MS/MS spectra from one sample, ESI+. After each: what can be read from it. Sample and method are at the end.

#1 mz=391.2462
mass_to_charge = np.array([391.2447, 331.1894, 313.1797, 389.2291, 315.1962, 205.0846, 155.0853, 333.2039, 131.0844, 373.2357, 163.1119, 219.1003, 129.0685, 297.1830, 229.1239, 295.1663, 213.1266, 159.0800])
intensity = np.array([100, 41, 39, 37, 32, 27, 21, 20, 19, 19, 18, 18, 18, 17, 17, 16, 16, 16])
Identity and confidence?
Ion formula probably C23H35O5+. Retention time: 271 s.
Peaks: 129.0685 C10H9+; 131.0844 C10H11+; 155.0853 C12H11+; 159.0800 C11H11O+; 163.1119 C11H15O+; 205.0846 C12H13O3+; 213.1266 C15H17O+; 219.1003 C13H15O3+; 229.1239 C15H17O2+; 295.1663 C20H23O2+ (C3H12O3 lost); 297.1830 C20H25O2+ (C3H10O3 lost); 313.1797 C20H25O3+ (C3H10O2 lost); 315.1962 C20H27O3+ (C3H8O2 lost); 331.1894 C20H27O4+ (C3H8O lost); 333.2039 C20H29O4+ (C3H6O lost); 373.2357 C23H33O4+ (H2O lost); 391.2447 C23H35O5+ precursor

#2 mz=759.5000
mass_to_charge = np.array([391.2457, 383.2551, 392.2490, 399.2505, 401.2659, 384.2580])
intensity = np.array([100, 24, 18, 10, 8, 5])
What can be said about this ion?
Ion formula probably C42H72NaO10+. Retention time: 299 s.

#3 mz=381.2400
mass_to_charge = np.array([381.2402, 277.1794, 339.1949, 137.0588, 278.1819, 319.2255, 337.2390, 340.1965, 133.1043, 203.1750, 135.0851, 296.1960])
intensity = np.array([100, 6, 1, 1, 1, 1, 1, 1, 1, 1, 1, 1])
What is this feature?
Ion formula probably C23H34NaO3+. This ion alone may not settle the call. Retention time: 312 s.
Peaks: 339.1949 C20H28NaO3+ (C3H6 lost); 381.2402 C23H34NaO3+ precursor

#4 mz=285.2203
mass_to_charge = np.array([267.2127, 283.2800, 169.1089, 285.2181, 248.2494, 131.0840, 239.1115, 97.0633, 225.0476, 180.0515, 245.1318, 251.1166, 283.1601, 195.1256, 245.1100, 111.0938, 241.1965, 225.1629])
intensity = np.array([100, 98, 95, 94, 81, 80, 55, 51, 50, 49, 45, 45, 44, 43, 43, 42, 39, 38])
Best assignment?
Ion formula probably C20H29O+. Much of the strong signal is not assigned to this ion. Retention time: 318 s.

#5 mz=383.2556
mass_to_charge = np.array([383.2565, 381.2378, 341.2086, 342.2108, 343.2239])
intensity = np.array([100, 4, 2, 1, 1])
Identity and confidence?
Ion formula probably C23H36NaO3+. Retention time: 319 s.

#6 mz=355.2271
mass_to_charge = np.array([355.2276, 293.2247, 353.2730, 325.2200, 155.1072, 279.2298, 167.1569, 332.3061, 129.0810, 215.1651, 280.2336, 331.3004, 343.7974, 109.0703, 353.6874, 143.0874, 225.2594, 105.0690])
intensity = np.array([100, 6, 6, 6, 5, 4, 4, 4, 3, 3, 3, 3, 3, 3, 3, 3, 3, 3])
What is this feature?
Ion formula probably C23H31O3+. Retention time: 335 s.

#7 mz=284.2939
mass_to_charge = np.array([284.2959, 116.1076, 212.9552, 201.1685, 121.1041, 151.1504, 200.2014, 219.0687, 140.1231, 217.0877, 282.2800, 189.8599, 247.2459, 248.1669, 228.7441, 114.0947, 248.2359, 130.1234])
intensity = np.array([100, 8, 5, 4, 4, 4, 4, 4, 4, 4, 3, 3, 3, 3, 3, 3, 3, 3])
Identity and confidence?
Composition C18H38NO+; not identified further. Retention time: 348 s.

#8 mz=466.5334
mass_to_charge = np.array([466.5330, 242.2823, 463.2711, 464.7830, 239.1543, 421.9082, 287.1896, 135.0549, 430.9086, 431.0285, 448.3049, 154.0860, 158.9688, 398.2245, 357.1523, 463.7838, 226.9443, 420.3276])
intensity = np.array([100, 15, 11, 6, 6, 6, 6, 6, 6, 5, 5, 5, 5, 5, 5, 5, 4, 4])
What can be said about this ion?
Ion formula probably C32H68N+. Retention time: 387 s.

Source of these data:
Sample origin: Cyanobacteria
MS platform: maXis
Preparation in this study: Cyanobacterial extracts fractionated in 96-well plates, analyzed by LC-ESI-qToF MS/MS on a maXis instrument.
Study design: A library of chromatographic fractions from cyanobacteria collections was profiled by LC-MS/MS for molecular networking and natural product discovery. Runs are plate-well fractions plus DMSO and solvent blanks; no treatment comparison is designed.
Sample: method: LC-ESI-qToF MS/MS, maXis
Study: Cyanobacteria
